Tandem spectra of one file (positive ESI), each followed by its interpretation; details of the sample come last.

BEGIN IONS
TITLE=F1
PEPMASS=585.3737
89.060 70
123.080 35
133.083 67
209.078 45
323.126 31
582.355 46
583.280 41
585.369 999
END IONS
Tentative composition C28H58O10P+. A better scan would help confirm this. tR 6.5 min.

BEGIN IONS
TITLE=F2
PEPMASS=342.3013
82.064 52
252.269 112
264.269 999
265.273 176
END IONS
Likely the lipid Cer 20:1;O2 (C20H39NO3, [M+H]+). Estimated probability 0.79. tR 7.0 min.
Peak assignments: m/z 82.064 C5H8N+; m/z 252.269 C17H34N+ (loss of C3H6O3); m/z 264.269 C18H34N+ (loss of C2H6O3)

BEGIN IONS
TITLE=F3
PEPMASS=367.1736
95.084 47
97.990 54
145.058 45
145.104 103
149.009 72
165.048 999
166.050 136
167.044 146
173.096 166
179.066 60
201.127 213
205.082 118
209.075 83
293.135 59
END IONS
No annotation. tR 5.5 min.

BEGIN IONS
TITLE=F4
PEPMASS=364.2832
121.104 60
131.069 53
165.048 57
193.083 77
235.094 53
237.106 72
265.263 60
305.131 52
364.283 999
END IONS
Composition C20H39NNaO3+; not identified further. Another ion of the same compound would help confirm this. tR 7.0 min.

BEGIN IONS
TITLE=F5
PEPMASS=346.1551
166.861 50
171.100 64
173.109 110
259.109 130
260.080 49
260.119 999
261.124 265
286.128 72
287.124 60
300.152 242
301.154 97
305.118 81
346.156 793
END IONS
Tentative composition C21H20N3O2+. Estimated probability 0.70. tR 4.1 min.
Peak assignments: m/z 260.080 C16H10N3O+ (loss of C5H10O); m/z 346.156 precursor

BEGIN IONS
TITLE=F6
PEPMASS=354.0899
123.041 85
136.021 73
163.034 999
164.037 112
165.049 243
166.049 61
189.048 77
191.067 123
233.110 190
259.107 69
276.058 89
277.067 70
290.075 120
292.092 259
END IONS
Tentative composition C18H16N3O3S+. tR 4.4 min.

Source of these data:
Organism: Ceratotherium simum simum
MS platform: maXis
Preparation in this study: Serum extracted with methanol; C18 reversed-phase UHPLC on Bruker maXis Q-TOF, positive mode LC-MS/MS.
Run details: extract: methanol; treatment: digested; material: serum
Study: SD Zoo - Rhino serum - 2020
Tags: Rhino, serum metabolome
